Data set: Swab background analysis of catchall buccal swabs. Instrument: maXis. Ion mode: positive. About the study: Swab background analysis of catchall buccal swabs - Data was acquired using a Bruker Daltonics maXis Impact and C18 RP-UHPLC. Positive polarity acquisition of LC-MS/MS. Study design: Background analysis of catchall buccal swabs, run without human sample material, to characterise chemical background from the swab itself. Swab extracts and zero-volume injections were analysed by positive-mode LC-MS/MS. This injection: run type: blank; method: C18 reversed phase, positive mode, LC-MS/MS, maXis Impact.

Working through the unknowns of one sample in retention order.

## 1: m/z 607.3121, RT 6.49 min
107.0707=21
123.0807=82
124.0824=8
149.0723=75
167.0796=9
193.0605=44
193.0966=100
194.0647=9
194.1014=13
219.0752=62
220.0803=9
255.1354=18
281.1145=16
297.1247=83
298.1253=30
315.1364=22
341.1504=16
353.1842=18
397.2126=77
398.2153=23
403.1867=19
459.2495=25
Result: No formula scored well. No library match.

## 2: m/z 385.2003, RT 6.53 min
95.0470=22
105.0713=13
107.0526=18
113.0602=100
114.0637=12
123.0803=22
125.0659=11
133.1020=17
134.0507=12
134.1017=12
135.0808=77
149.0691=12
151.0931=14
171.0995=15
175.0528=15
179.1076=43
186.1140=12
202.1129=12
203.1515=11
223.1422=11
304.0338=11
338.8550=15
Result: Ion formula probably C23H29O5+.

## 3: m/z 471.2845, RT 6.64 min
83.0864=7 "C6H11+"
107.0480=3
123.0807=100 "C8H11O+"
124.0837=14
147.1239=3
149.0943=3
150.0977=3
175.0508=31 "C9H7N2O2+"
176.0575=10
193.0609=94 "C9H9N2O3+"
194.0629=7
195.0659=4
214.0946=3
219.1686=3
297.1223=8 "C17H17N2O3+"
315.1331=39 "C17H19N2O4+"
315.1819=7
333.1440=5 "C17H21N2O5+"
371.1901=12
426.2850=4
453.2626=4
453.3452=3
Result: Ion formula probably C27H39N2O5+. (p = 0.52)

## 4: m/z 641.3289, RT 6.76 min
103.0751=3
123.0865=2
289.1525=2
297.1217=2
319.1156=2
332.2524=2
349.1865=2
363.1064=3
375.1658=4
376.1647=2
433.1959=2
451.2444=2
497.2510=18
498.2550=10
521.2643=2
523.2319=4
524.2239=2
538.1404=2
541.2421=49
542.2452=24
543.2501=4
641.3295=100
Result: No formula scored well. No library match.

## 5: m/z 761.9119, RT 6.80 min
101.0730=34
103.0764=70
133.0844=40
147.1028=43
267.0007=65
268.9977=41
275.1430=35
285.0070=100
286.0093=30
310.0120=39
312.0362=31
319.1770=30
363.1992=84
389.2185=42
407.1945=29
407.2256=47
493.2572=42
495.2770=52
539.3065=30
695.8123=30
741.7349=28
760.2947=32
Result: Fragments with one fitting formula: 101.0730 C4H9N2O+. No formula scored well. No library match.

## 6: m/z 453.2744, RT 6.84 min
95.0864=3
105.0701=3
108.0572=5
123.0810=65 "C8H11O+"
124.0834=10
147.0565=3
175.0509=23 "C9H7N2O2+"
176.0529=6
193.0615=100 "C9H9N2O3+"
194.0634=15
297.1224=10 "C17H17N2O3+"
315.1333=30 "C17H19N2O4+"
316.1354=7
371.1970=3
Result: Ion formula probably C27H37N2O4+. (p = 0.52)

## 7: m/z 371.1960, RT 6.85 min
95.0856=10 "C7H11+"
104.0509=3
106.0745=4
107.0484=10 "C7H7O+"
108.0583=7
109.0657=8 "C7H9O+"
120.0458=5 "C7H6NO+"
121.0677=3
123.0810=100 "C8H11O+"
124.0845=4
134.0489=5
138.9874=5
147.0571=15 "C8H7N2O+"
149.0719=10 "C8H9N2O+"
175.0502=53 "C9H7N2O2+"
176.0536=8
178.0630=3
193.0624=41 "C9H9N2O3+"
239.1176=3
257.1278=3
258.1293=6 "C19H16N+"
315.1370=6 "C17H19N2O4+ (C4H8 lost)"
Result: Ion C21H27N2O4+, likely [M+H]+ of C21H26N2O4; structure open. Class: Benzene and substituted derivatives. (p = 0.88)

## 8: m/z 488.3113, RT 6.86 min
123.0810=62 "C8H11O+"
124.0833=4
175.0506=13 "C9H7N2O2+"
193.0617=100 "C9H9N2O3+"
194.0641=10
297.1231=9
315.1340=62 "C17H19N2O4+"
316.1375=11
371.1962=8 "C21H27N2O4+"
393.1770=4
Result: Ion C27H42N3O5+, likely [M+NH4]+ of C27H38N2O5; structure open. (p = 0.88)

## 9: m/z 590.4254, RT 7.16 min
89.0599=20
121.0648=26 "C8H9O+"
122.0714=9
123.0841=8
133.0855=62
147.0817=15 "C10H11O+"
149.0955=9 "C10H13O+"
163.1108=12 "C11H15O+"
165.0909=35 "C10H13O2+"
177.1121=23
209.1175=15 "C12H17O3+"
221.1388=7
247.2047=100 "C17H27O+"
248.2110=14
273.2200=10 "C19H29O+"
291.2318=85 "C19H31O2+"
292.2328=20
335.2597=11
447.2584=12 "C22H39O9+"
573.3969=24 "C31H57O9+ (NH3 lost)"
574.3994=9
590.4200=11
Result: [M+NH4]+ of C31H56O9; a weak lead is CCCCCCCCCc1ccc(OCCOCCOCCOCCOCCOCCOCCOCCO)cc1 or something close to it. Class: Benzene and substituted derivatives. (p = 0.52).
Possible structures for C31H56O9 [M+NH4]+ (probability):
- CCCCCCC(C)(C)c1ccc(OCCOCCOCCOCCOCCOCCOCCOCCO)cc1: 0.19
- CCCCCCCCCc1ccc(OCCOCCOCCOCCOCCOCCOCCOCCO)cc1: 0.19
- other: 0.62

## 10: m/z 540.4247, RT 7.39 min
84.0819=8 "C5H10N+"
95.0879=5
102.0917=7 "C5H12NO+"
103.0760=6 "C5H11O2+"
123.1167=8 "C9H15+"
151.0224=5 "C4H7O6+"
172.0943=6
283.2622=26 "C18H35O2+"
284.2649=6
285.0100=7
300.0468=6
300.2879=5 "C18H38NO2+"
340.3216=100 "C21H42NO2+"
341.3264=18
359.0345=9
366.3336=7 "C23H44NO2+"
437.2350=10
537.2549=8
537.3100=5
537.7492=6
538.2466=11
540.4235=29 "C31H58NO6+ precursor"
Result: Ion formula probably C31H58NO6+. (p = 0.58)

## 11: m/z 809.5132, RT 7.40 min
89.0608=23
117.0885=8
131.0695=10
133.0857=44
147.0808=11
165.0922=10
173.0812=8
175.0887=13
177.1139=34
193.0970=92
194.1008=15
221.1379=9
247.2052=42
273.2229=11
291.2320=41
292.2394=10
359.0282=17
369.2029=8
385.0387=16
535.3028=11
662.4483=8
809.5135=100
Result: Fragments with one fitting formula: 89.0608 C4H9O2+. No formula scored well. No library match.

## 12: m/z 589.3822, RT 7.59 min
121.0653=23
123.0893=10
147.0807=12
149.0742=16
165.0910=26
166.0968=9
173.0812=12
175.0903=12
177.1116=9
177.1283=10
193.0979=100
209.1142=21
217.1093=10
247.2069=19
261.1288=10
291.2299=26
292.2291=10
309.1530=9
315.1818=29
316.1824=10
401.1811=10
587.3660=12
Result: No formula scored well. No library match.

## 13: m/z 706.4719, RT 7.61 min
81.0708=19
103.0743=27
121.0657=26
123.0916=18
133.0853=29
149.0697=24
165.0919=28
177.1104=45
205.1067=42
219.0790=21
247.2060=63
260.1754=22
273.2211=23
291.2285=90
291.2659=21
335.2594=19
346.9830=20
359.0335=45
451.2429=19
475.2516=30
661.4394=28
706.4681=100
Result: Fragments with one fitting formula: 81.0708 C6H9+. No formula scored well. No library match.

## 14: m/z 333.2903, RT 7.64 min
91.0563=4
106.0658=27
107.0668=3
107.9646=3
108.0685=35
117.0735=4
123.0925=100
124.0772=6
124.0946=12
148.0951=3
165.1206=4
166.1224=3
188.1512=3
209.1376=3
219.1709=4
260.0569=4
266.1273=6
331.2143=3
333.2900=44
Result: Formula candidates: C21H37N2O+, score 0.87; C19H42O2P+, score 0.08. The first would be C21H36N2O as [M+H]+. If C21H37N2O+: fragment formulas: 124.0772 C7H10NO+, 123.0925 C7H11N2+, 106.0658 C7H8N+. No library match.

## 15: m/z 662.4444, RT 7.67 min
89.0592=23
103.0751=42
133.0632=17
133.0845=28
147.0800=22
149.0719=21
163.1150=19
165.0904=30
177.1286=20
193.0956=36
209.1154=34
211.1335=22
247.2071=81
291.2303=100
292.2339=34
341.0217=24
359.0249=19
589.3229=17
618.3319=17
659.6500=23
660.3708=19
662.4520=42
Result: Fragments with one fitting formula: 89.0592 C4H9O2+. No formula scored well. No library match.

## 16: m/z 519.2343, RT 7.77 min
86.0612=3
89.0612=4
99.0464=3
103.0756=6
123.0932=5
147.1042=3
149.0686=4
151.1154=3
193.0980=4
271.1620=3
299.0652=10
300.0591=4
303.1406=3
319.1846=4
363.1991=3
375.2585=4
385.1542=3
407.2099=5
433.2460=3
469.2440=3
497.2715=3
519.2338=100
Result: Ion formula probably C29H36NaO7+. This ion alone may not settle the call.

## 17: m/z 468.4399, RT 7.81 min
85.0654=4 "C5H9O+"
102.0911=16 "C5H12NO+"
123.0804=6 "C8H11O+"
123.1184=10 "C9H15+"
193.0626=7
311.2949=69 "C20H39O2+"
312.2972=11
328.3188=19 "C20H42NO2+"
329.3234=5
368.3522=100 "C23H46NO2+"
369.3546=22
370.3564=5
394.3660=4
468.4405=65 "C29H58NO3+ precursor"
Result: [M+H]+ of C29H57NO3; a weak lead is CCCCCCCCCCCCCCCCCC(=O)OCCN1C(C)(C)CC(O)CC1(C)C or something close to it. Class: Fatty Acyls. (p = 0.61).
Possible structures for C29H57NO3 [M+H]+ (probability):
- CCCCCCCCCCCCCCCCCC(=O)OCCN1C(C)(C)CC(O)CC1(C)C: 0.61
- other: 0.39

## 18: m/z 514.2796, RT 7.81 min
86.0612=6
92.0570=7
102.0910=6
106.0675=6
113.0594=100 "C6H9O2+"
121.0631=6 "C8H9O+"
123.0863=6
135.0841=9
164.9204=8
174.0564=6 "C10H8NO2+"
193.0961=10
206.1297=6
237.0850=8
253.2031=6
297.0515=6
299.0636=9
314.1250=6 "C14H20NO7+"
345.1869=6
368.3521=6
369.3511=11
493.1804=6
512.4659=8
Result: [M+NH4]+ of C29H36O7; probably C=C(C)C(=O)OCCOCCOc1ccc(C(C)(C)c2ccc(OCCOC(=O)C(=C)C)cc2)cc1 or a near isomer. (p = 0.75).
Possible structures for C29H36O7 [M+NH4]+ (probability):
- C=C(C)C(=O)OCCOCCOc1ccc(C(C)(C)c2ccc(OCCOC(=O)C(=C)C)cc2)cc1: 0.43
- C=C(C)C(=O)OCCOCCOc1ccc(C(C)(C)c2ccc(OCC(O)C(=O)C(=C)C)cc2)cc1: 0.08
- other: 0.49

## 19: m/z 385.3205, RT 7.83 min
75.9348=4
93.0689=4 "C7H9+"
106.0648=10 "C7H8N+"
107.0926=4
108.0676=22
109.0727=7
121.1069=8
123.0920=100 "C7H11N2+"
124.0760=7 "C7H10NO+"
124.0967=13
149.0714=27 "C8H9N2O+"
176.0819=5
205.1344=7 "C12H17N2O+"
216.1769=5 "C15H22N+"
219.1511=5 "C13H19N2O+"
231.1487=6 "C14H19N2O+"
276.2126=5
301.2293=4 "C19H29N2O+ (C6H12 lost)"
303.2440=5 "C19H31N2O+ (C6H10 lost)"
367.3105=5 "C25H39N2+ (H2O lost)"
383.4431=5
385.3194=14 "C25H41N2O+ precursor"
Result: Ion C25H41N2O+, likely [M+H]+ of C25H40N2O; structure open. (p = 0.84)

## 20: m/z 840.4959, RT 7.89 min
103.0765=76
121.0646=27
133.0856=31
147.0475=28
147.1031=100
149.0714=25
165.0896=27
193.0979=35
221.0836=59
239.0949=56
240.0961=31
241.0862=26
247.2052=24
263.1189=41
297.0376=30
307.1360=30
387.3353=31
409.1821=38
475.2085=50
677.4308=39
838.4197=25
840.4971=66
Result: No formula scored well. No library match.

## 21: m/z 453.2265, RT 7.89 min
113.0599=100 "C6H9O2+"
114.0635=6
307.2609=9
Result: Ion formula probably C27H33O6+. (p = 0.58).
Possible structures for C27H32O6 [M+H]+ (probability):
- C=C(C)C(=O)OCCOc1ccc(C(C)(C)c2ccc(OCCOC(=O)C(=C)C)cc2)cc1: 0.29
- C=CC(=O)OCCCOc1ccc(C(C)(C)c2ccc(OCCCOC(=O)C=C)cc2)cc1: 0.12
- C=C(O)C(=O)CCCOc1ccc(C(C)(C)c2ccc(OCCCC(=O)C(=C)O)cc2)cc1: 0.03
- other: 0.56

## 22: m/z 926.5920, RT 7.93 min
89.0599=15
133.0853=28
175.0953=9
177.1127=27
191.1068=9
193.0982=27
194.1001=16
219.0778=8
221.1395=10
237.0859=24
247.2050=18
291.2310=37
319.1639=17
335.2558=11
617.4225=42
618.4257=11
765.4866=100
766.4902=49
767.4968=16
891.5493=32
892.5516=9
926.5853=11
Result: Fragments with one fitting formula: 89.0599 C4H9O2+. No formula scored well. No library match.
